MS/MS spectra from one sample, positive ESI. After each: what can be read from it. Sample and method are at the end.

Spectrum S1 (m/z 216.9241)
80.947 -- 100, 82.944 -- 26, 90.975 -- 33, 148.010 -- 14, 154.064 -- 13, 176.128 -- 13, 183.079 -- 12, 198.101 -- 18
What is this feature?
Reads as salt cluster ion (C2O2ClF3Na3+). (p = 0.97). tR 9.4 min.

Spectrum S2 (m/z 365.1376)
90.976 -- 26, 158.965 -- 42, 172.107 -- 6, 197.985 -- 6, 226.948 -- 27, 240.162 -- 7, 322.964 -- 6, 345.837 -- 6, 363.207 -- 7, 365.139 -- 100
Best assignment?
Tentative composition C20H22NaO5+. This scan alone may not settle the call. tR 9.5 min.

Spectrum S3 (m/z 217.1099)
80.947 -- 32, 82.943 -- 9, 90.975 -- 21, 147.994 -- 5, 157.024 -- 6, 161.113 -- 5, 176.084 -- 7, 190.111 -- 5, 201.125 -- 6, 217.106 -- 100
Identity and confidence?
Reads as inorganic or metal-containing ion. This scan alone may not settle the call. (p = 0.50). tR 9.5 min.

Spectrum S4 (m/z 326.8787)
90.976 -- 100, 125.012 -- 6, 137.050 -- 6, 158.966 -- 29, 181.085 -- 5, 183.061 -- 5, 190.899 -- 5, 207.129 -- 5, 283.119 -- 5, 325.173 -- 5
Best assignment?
Reads as salt cluster ion (C2H6O6Cl2Na4K+). (p = 0.97). tR 9.5 min.

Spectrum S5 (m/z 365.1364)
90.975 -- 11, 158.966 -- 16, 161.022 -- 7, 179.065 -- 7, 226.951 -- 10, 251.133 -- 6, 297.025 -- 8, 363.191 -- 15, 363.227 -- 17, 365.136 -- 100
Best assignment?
Tentative composition C20H22NaO5+. This scan alone may not settle the call. tR 9.5 min.

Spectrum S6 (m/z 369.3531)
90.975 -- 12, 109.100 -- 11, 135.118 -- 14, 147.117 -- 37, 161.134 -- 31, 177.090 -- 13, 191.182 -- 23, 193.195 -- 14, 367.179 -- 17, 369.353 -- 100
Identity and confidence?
The ion is C27H45+. This scan alone may not settle the call. tR 9.5 min.

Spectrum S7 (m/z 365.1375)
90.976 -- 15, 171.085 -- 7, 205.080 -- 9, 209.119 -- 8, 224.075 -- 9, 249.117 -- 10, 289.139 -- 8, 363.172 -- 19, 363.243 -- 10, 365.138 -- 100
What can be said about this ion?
Tentative composition C20H22NaO5+. This scan alone may not settle the call. tR 9.5 min.

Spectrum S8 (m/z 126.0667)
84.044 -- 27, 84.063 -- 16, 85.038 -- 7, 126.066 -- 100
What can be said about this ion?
Tentative composition C5H8N3O+. (p = 0.74). tR 9.5 min.
Peak formulas, by exact mass: 84.044: C4H6NO+; 126.066: C5H8N3O+ precursor
Candidates for C5H7N3O [M+H]+, with the chance of each: 2-amino-4-hydroxy-6-methylpyrimidine, Cc1cc(O)nc(N)n1 (0.37); not listed (0.63)

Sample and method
Species: Homo sapiens
Acquired on: impact
This injection: time: day 6; method: C18 reverse phase, ESI positive, Maxis Impact HD; clinical group: healthy; extract: ethanol-water (9:1); material: feces
Title: Malawi Legume Study
